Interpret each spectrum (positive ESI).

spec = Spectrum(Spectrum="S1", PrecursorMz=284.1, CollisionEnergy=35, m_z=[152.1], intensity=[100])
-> Best ion formula, uncertain: C10H14N5O5+. This scan alone may not settle the call. RT 12.8 min.

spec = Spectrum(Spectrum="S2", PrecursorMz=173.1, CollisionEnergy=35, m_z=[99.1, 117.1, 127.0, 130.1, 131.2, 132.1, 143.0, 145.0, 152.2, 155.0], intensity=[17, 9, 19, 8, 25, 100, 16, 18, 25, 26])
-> Best ion formula, uncertain: C8H17N2O2+. This ion alone may not settle the call. RT 12.5 min.

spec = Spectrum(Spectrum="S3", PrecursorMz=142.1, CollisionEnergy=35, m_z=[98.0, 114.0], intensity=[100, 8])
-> Best ion formula, uncertain: C6H12N3O+. This scan alone may not settle the call. RT 13.4 min.

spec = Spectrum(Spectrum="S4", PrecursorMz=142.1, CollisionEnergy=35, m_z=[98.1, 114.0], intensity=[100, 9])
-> Best ion formula, uncertain: C6H12N3O+. This scan alone may not settle the call. RT 13.5 min.

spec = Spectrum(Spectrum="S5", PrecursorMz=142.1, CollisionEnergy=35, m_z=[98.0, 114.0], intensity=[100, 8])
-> Best ion formula, uncertain: C6H12N3O+. This scan alone may not settle the call. RT 13.3 min.

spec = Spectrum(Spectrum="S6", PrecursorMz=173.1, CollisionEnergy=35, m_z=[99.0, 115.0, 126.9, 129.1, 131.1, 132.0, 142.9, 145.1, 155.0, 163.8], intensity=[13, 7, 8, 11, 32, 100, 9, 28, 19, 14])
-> Best ion formula, uncertain: C8H17N2O2+. This ion alone may not settle the call. RT 12.5 min.

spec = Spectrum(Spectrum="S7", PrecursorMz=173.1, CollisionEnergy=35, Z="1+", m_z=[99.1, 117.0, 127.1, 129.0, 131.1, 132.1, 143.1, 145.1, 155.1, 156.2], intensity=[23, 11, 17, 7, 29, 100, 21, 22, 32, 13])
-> Best ion formula, uncertain: C8H17N2O2+. This ion alone may not settle the call. RT 12.4 min.

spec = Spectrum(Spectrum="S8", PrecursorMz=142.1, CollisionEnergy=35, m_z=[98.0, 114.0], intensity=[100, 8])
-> Best ion formula, uncertain: C6H12N3O+. This scan alone may not settle the call. RT 13.2 min.

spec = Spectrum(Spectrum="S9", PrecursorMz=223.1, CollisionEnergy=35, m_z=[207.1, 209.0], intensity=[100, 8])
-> Best ion formula, uncertain: C11H15N2O3+. This ion alone may not settle the call. RT 12.3 min.

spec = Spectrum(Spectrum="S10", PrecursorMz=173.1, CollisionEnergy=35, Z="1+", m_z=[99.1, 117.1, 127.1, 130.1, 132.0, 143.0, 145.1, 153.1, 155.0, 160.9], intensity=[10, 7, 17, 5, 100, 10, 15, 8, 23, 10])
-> Best ion formula, uncertain: C8H17N2O2+. This ion alone may not settle the call. RT 12.9 min.

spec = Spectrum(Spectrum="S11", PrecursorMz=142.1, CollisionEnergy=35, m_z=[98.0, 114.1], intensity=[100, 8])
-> Best ion formula, uncertain: C6H12N3O+. This scan alone may not settle the call. RT 13.2 min.

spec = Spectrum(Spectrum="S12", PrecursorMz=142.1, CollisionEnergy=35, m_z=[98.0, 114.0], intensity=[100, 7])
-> Best ion formula, uncertain: C6H12N3O+. This scan alone may not settle the call. RT 13.2 min.

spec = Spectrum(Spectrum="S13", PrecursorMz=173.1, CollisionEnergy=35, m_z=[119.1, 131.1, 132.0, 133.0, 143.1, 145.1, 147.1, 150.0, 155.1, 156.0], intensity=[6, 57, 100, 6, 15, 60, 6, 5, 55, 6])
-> Best ion formula, uncertain: C8H17N2O2+. This ion alone may not settle the call. RT 12.4 min.

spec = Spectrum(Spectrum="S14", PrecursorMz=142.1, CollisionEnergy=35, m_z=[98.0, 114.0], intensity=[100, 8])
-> Best ion formula, uncertain: C6H12N3O+. This scan alone may not settle the call. RT 13.5 min.

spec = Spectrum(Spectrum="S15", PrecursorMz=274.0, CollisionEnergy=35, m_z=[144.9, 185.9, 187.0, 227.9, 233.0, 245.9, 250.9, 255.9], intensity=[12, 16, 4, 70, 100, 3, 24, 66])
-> Likely inorganic or metal-containing ion. RT 13.2 min.

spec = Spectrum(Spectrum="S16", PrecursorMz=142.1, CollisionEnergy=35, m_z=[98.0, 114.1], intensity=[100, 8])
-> Best ion formula, uncertain: C6H12N3O+. This scan alone may not settle the call. RT 13.1 min.

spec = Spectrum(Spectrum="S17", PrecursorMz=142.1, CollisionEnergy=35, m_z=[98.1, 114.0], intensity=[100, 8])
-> Best ion formula, uncertain: C6H12N3O+. This scan alone may not settle the call. RT 13.3 min.

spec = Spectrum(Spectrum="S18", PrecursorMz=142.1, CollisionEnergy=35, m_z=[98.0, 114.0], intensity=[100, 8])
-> Best ion formula, uncertain: C6H12N3O+. This scan alone may not settle the call. RT 13.4 min.

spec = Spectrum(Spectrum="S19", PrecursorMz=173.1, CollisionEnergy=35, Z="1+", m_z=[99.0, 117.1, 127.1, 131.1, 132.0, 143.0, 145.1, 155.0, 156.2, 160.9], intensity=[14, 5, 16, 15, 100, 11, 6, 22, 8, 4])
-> Best ion formula, uncertain: C8H17N2O2+. This ion alone may not settle the call. RT 12.7 min.

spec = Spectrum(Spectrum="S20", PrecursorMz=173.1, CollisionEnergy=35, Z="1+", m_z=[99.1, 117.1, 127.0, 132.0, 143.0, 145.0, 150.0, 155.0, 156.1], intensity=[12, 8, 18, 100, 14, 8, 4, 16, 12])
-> Best ion formula, uncertain: C8H17N2O2+. This ion alone may not settle the call. RT 12.8 min.

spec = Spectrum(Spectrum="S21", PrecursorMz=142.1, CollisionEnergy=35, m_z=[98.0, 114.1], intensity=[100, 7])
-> Best ion formula, uncertain: C6H12N3O+. This scan alone may not settle the call. RT 13.3 min.

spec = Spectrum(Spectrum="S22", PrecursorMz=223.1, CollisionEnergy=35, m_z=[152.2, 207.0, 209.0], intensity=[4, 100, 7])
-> Best ion formula, uncertain: C11H15N2O3+. This ion alone may not settle the call. RT 12.4 min.

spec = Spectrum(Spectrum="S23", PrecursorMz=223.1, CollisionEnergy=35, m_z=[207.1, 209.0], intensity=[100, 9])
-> Best ion formula, uncertain: C11H15N2O3+. This ion alone may not settle the call. RT 12.5 min.

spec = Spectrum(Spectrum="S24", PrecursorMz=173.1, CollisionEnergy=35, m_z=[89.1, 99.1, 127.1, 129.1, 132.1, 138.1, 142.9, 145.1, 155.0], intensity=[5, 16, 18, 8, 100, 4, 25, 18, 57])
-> Best ion formula, uncertain: C8H17N2O2+. This ion alone may not settle the call. RT 12.4 min.

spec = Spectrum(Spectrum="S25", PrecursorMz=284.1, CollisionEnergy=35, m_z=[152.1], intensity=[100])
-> Best ion formula, uncertain: C10H14N5O5+. This scan alone may not settle the call. RT 12.7 min.

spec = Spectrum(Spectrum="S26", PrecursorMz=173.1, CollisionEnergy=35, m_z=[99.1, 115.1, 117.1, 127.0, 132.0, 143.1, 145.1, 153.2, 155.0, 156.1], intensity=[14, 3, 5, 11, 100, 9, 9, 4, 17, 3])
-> Best ion formula, uncertain: C8H17N2O2+. This ion alone may not settle the call. RT 12.9 min.

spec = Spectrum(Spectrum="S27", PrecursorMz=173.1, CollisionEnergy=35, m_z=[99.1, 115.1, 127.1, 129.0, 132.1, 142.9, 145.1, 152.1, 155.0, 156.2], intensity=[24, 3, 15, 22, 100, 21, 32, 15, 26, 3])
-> Best ion formula, uncertain: C8H17N2O2+. This ion alone may not settle the call. RT 12.5 min.

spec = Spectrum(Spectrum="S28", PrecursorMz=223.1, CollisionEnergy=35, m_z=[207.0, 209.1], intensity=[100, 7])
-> Best ion formula, uncertain: C11H15N2O3+. This ion alone may not settle the call. RT 12.4 min.

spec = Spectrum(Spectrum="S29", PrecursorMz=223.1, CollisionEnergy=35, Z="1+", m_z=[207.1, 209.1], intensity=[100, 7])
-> The ion is C11H15N2O3+. This ion alone may not settle the call. RT 12.4 min.

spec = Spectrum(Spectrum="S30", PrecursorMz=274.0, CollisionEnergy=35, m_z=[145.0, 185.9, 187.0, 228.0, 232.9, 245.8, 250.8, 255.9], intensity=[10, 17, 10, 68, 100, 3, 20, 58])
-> Likely inorganic or metal-containing ion. RT 13.2 min.

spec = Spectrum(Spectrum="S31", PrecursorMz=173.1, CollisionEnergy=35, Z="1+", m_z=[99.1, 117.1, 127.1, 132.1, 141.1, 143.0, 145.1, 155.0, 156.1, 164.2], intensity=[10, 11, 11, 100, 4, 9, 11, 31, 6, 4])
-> Best ion formula, uncertain: C8H17N2O2+. This ion alone may not settle the call. RT 12.9 min.

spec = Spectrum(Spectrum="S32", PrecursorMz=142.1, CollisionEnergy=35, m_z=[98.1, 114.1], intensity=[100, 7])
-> Best ion formula, uncertain: C6H12N3O+. This scan alone may not settle the call. RT 13.4 min.

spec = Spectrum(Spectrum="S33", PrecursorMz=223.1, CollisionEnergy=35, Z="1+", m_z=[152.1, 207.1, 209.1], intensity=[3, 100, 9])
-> Best ion formula, uncertain: C11H15N2O3+. This ion alone may not settle the call. RT 12.5 min.

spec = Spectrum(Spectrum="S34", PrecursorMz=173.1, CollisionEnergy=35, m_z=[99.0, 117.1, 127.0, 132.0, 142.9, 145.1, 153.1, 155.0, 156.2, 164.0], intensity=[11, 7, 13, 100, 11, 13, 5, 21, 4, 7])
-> Best ion formula, uncertain: C8H17N2O2+. This ion alone may not settle the call. RT 13.0 min.

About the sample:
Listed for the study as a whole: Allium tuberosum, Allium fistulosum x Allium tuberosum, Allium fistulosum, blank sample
MS platform: LTQ-FT (Thermo Fisher Scientific)
This injection: organism: Allium fistulosum; tissue: leaf; cultivar: Nissatonegi
Dataset: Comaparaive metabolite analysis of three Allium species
